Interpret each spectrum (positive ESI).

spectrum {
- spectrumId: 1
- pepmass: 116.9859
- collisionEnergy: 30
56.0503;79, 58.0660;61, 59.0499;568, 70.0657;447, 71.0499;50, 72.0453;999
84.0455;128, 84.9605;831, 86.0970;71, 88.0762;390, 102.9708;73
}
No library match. No confident formula. Neutral losses: CH4O to 84.9605. tR 4.9 min.

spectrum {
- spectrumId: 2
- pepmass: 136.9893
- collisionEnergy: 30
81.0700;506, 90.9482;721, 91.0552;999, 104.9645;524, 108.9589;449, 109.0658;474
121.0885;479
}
Likely iron adduct ion: FeC2H9O3+. (p = 0.96). tR 4.9 min.

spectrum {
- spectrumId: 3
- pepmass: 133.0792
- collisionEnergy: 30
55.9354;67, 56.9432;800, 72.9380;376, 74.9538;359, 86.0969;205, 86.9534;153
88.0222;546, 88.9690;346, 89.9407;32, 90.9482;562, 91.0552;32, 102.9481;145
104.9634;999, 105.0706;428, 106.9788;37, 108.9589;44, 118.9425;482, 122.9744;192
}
Best ion formula, uncertain: C5H13N2S+. Some main peaks are unassigned, so the spectrum may be mixed. The spectrum may be mixed. tR 4.8 min.

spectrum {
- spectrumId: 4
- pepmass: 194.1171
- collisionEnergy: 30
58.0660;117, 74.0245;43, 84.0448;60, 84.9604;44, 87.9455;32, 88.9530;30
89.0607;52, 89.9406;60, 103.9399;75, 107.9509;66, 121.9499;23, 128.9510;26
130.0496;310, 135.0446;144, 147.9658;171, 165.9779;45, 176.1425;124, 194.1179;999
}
Best ion formula, uncertain: C11H16NO2+. A better scan would help confirm this. tR 4.8 min.

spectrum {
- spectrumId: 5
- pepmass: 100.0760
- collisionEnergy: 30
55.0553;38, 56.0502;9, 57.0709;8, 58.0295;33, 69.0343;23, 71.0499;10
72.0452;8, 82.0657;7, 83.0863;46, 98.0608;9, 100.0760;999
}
Best ion formula, uncertain: C5H10NO+. (p = 0.85). tR 4.9 min.
Peak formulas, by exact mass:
- m/z 55.0553 C4H7+
- m/z 56.0502 C3H6N+
- m/z 57.0709 C4H9+
- m/z 58.0295 C2H4NO+
- m/z 69.0343 C4H5O+
- m/z 71.0499 C4H7O+
- m/z 72.0452 C3H6NO+
- m/z 82.0657 C5H8N+
- m/z 100.0760 C5H10NO+ precursor

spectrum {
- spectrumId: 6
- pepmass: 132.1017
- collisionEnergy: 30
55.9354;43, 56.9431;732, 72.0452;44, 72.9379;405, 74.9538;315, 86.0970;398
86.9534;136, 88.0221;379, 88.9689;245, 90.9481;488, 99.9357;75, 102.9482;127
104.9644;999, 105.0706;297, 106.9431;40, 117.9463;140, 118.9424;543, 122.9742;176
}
The ion is C6H14NO2+. Possibly formed in the source. Some main peaks are unassigned, so the spectrum may be mixed. tR 4.9 min.

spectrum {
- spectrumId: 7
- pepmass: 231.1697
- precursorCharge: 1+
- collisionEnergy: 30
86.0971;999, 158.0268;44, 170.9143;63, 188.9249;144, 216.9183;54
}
C11H23N2O3+; most likely C11H22N2O3 as [M+H]+. No structure assigned. Class: Carboxylic acids and derivatives. A better scan would help confirm this. (p = 0.72). tR 4.8 min.
Peak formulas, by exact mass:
- m/z 86.0971 C5H12N+

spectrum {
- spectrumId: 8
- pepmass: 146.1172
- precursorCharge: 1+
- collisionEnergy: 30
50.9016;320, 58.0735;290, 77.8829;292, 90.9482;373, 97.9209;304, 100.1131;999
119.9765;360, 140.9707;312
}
The ion is C7H16NO2+. Some main peaks are unassigned, so the spectrum may be mixed. tR 4.8 min.

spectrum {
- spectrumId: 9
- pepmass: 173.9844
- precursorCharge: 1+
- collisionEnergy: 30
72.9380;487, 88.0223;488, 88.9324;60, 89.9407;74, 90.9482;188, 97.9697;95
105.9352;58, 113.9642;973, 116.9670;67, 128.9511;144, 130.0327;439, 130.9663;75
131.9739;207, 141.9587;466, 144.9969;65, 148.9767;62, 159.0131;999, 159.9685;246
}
Likely inorganic or metal-containing ion. (p = 0.80). tR 4.8 min.

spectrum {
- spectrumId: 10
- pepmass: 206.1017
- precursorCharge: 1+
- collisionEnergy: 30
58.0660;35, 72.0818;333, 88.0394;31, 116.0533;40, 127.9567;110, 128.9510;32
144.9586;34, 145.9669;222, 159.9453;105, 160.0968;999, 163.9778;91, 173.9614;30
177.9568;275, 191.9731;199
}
C8H16NO5+; most likely C8H15NO5 as [M+H]+. No structure assigned. Class: Carboxylic acids and derivatives. (p = 0.86). tR 4.8 min.
Candidates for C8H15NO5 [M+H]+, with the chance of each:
- 0.12 CC(C)C(NC(=O)C(O)CO)C(=O)O (in silico)
- 0.88 something else
Peak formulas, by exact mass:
- m/z 72.0818 C4H10N+
- m/z 160.0968 C7H14NO3+

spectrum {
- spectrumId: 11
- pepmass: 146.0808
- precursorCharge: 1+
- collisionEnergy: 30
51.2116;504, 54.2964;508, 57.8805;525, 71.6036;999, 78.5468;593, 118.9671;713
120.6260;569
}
The ion is C6H12NO3+. A better scan would help confirm this. Some main peaks are unassigned, so the spectrum may be mixed. tR 4.8 min.

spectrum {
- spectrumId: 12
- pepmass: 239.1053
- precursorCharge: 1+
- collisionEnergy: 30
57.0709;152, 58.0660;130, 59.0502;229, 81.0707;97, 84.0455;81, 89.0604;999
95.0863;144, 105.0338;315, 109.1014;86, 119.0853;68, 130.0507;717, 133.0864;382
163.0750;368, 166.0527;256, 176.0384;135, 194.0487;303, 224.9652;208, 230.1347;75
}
C8H19N2O4S+; most likely C8H15NO4S as [M+NH4]+. No structure assigned. Class: Carboxylic acids and derivatives. (p = 0.86). tR 4.8 min.
Peak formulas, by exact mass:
- m/z 57.0709 C4H9+
- m/z 58.0660 C3H8N+
- m/z 59.0502 C3H7O+
- m/z 81.0707 C6H9+
- m/z 84.0455 C4H6NO+
- m/z 89.0604 C4H9O2+
- m/z 95.0863 C7H11+
- m/z 105.0338 C7H5O+
- m/z 109.1014 C8H13+
- m/z 130.0507 C5H8NO3+
- m/z 133.0864 C6H13O3+
- m/z 176.0384 C6H10NO3S+
- m/z 194.0487 C6H12NO4S+

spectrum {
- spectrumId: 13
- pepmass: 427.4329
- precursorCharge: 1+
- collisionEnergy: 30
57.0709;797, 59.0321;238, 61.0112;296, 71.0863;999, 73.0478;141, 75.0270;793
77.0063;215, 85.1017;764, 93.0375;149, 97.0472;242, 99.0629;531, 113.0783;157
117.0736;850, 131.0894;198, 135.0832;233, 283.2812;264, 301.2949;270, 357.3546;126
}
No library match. No confident formula. Fragments with one fitting formula: 85.1017 C6H13+, 71.0863 C5H11+. tR 4.8 min.

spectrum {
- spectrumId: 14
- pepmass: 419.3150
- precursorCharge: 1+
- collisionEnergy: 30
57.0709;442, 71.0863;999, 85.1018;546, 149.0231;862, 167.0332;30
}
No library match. No confident formula. Fragments with one fitting formula: 85.1018 C6H13+, 71.0863 C5H11+. tR 4.9 min.

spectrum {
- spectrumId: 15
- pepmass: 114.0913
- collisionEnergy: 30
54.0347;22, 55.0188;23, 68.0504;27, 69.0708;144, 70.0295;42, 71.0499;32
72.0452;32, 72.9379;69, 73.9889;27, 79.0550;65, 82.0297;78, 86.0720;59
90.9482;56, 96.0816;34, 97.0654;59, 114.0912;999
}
Likely Caprolactam, OC1=NCCCCC1 (C6H11NO, [M+H]+). (p = 0.75). tR 4.9 min.
Candidates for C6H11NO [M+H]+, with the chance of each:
- 0.75 Caprolactam, OC1=NCCCCC1
- 0.25 something else
Peak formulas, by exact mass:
- m/z 54.0347 C3H4N+
- m/z 55.0188 C3H3O+
- m/z 68.0504 C4H6N+
- m/z 69.0708 C5H9+
- m/z 70.0295 C3H4NO+
- m/z 71.0499 C4H7O+
- m/z 72.0452 C3H6NO+
- m/z 79.0550 C6H7+
- m/z 96.0816 C6H10N+
- m/z 97.0654 C6H9O+
- m/z 114.0912 C6H12NO+ precursor

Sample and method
Source: Homo sapiens
Instrument: Agilent 6545 QTOF
Preparation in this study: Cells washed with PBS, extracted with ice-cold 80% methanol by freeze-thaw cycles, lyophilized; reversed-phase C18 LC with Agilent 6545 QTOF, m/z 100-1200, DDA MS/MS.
Run details: extract: 80% methanol; genotype: KDM2B knockdown (shKDM2B); material: breast cancer cells; strain: MDA-MB-231; chromatography: Reversed phase; Agilent InfityLab Poroshell 120 SB-C18 (100 x 2.1mm, 2.7um)
Project: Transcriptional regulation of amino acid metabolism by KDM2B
